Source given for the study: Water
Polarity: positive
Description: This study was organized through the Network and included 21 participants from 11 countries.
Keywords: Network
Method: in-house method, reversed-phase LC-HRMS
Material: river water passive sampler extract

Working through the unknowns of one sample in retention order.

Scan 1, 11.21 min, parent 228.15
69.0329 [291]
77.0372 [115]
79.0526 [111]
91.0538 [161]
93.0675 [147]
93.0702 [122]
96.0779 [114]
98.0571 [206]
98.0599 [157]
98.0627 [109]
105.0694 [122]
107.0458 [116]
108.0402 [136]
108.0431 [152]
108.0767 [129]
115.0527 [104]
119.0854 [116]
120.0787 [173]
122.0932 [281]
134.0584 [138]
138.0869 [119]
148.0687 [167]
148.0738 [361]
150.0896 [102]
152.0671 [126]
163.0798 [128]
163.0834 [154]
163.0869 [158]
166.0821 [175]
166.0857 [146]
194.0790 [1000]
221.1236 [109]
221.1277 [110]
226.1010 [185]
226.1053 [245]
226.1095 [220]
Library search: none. No confident formula. Small ions: 119.0854 C9H11+, 93.0702 C7H9+.

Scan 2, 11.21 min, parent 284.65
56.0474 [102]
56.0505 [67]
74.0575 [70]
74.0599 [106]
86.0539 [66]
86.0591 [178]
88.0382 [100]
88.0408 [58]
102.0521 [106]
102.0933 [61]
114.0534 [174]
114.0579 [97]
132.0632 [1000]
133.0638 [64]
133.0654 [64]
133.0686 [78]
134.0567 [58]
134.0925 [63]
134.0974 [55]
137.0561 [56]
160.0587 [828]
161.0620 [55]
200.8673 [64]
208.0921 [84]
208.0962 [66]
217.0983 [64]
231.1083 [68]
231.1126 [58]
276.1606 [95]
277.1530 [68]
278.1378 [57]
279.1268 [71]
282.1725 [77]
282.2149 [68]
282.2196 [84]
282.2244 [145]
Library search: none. No confident formula. Small ions: 74.0599 C3H8NO+.

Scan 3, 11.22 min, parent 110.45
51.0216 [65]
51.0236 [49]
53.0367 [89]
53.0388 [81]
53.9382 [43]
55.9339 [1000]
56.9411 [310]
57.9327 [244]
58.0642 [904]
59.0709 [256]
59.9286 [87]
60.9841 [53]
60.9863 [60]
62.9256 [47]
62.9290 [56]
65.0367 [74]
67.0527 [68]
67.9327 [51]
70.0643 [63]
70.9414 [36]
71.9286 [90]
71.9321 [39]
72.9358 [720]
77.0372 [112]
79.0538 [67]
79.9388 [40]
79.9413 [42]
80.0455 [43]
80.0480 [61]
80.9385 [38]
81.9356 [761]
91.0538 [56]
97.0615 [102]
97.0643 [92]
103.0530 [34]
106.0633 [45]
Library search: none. No confident formula.

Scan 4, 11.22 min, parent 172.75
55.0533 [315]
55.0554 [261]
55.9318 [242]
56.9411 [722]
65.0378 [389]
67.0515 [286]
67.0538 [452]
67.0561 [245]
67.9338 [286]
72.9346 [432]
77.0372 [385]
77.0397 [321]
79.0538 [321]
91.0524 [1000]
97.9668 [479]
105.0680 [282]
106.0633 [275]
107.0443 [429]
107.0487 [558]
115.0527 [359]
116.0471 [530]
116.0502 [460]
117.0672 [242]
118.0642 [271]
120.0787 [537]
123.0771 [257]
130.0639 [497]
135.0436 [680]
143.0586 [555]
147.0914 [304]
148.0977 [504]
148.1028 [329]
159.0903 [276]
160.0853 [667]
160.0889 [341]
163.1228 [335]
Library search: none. No confident formula.

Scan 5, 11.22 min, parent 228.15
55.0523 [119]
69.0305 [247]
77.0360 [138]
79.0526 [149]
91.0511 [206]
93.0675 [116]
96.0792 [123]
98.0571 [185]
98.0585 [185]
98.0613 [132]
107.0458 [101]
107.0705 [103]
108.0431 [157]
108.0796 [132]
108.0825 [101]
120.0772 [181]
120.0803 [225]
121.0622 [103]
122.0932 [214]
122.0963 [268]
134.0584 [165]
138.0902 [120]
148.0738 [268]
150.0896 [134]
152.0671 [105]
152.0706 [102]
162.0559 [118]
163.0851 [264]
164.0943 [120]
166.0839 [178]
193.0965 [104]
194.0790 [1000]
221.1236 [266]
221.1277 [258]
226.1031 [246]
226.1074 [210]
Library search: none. No confident formula. Small ions: 122.0963 C8H12N+.

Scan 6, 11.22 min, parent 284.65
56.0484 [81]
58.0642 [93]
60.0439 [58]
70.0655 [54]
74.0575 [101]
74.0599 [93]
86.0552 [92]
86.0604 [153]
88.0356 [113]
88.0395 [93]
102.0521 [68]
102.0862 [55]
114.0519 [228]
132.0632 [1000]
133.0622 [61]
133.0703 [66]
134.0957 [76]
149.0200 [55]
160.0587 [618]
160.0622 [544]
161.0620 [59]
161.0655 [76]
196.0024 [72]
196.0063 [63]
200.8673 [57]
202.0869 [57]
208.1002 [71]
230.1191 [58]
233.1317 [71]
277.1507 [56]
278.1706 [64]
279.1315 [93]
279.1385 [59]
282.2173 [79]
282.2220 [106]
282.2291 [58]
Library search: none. No confident formula. Small ions: 74.0599 C3H8NO+, 70.0655 C4H8N+.

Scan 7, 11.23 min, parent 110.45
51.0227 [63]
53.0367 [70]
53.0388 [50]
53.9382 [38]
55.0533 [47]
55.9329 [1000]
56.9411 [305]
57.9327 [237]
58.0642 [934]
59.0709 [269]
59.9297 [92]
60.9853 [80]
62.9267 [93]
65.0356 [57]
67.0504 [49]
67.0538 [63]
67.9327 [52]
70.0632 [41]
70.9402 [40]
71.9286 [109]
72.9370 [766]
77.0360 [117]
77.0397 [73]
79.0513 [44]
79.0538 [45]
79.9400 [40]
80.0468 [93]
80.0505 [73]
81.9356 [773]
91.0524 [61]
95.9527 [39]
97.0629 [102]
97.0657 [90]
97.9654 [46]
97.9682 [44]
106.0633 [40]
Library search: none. No confident formula.

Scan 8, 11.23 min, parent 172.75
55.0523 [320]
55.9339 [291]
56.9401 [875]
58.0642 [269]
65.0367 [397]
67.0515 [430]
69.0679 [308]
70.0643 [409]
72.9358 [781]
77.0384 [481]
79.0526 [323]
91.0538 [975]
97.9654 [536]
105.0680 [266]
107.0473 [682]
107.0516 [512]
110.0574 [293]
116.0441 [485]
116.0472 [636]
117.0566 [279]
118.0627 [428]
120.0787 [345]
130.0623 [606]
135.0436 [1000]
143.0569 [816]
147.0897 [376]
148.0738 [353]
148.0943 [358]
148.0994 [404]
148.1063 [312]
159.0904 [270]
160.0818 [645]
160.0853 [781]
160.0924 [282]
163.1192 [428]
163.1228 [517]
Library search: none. No confident formula.

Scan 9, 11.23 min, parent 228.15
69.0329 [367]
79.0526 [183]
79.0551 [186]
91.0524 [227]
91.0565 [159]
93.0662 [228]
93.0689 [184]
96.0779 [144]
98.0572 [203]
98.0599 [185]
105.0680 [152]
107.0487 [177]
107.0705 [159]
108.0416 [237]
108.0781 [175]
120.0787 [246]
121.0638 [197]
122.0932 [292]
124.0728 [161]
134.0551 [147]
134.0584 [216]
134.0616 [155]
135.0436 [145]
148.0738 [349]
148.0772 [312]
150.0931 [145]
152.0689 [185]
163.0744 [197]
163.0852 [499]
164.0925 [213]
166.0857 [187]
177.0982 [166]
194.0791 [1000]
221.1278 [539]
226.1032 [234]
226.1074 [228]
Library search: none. No confident formula.

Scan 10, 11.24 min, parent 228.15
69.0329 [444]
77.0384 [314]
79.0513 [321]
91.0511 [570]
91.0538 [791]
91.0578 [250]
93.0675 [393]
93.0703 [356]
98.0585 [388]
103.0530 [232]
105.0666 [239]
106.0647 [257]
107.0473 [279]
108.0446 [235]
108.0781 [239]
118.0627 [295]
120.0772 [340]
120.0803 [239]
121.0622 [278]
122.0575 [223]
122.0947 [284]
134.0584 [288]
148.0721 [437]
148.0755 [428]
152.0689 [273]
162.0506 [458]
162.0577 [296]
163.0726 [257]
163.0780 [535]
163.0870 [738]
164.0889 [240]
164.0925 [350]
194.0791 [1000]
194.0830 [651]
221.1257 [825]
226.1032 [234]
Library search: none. No confident formula. Small ions: 93.0703 C7H9+, 77.0384 C6H5+.

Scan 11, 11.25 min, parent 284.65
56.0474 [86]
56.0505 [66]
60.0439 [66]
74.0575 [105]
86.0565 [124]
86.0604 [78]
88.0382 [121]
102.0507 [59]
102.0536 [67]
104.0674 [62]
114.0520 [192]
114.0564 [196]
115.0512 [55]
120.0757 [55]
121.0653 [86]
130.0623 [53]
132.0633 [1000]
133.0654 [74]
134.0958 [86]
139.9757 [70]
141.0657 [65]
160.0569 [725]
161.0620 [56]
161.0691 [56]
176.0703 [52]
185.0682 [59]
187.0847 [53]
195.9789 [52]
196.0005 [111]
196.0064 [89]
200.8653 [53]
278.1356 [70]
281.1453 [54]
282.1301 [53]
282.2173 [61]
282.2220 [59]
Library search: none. No confident formula.

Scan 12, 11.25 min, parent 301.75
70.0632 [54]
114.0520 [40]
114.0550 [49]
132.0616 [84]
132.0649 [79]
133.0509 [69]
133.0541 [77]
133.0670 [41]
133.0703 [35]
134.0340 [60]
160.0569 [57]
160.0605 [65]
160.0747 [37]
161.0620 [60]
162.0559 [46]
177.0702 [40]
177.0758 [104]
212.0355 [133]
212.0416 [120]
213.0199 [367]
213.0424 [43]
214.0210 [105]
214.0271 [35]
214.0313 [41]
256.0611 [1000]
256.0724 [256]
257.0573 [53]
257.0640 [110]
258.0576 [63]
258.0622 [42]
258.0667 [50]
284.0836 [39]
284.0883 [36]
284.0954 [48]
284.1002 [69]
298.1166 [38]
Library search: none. No confident formula.

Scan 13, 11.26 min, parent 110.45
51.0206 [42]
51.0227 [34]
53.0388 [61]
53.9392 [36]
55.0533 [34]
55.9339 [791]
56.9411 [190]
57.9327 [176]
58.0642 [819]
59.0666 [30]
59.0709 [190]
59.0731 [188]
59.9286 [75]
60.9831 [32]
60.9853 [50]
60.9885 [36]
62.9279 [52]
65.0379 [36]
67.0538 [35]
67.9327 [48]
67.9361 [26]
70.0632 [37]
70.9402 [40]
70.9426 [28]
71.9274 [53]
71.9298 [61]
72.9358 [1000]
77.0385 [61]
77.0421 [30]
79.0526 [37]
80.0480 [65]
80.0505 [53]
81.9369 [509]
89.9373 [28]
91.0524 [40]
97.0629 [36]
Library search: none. No confident formula.

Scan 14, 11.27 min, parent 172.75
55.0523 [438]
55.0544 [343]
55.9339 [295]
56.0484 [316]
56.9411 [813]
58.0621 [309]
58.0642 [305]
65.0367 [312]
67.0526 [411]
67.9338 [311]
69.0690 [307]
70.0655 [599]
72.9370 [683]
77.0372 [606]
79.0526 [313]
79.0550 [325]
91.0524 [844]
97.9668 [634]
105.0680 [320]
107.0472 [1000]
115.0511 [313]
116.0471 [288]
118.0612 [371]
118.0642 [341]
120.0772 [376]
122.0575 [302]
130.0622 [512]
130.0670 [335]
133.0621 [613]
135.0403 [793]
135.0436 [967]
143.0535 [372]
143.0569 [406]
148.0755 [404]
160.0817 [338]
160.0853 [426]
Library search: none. No confident formula.

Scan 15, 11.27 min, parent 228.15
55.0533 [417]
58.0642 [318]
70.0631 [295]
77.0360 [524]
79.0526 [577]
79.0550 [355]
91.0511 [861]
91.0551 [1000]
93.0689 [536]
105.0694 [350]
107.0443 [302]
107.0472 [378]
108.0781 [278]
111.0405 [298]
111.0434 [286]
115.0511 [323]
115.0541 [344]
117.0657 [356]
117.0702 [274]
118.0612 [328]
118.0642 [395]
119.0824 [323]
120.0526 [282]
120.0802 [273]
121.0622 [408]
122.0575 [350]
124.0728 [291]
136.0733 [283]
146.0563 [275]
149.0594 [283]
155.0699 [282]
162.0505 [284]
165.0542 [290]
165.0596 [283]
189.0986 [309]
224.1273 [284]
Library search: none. No confident formula. Small ions: 117.0702 C9H9+, 115.0541 C9H7+.

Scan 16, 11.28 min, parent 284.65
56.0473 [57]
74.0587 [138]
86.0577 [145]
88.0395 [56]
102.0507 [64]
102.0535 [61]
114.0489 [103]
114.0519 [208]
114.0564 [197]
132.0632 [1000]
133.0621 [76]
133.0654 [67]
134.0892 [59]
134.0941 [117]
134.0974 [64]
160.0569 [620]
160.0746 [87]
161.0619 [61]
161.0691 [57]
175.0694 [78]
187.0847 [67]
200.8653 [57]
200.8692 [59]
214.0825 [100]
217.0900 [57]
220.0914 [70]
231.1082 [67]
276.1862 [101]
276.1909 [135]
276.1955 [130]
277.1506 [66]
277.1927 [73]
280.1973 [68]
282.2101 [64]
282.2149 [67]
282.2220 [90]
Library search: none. No confident formula.
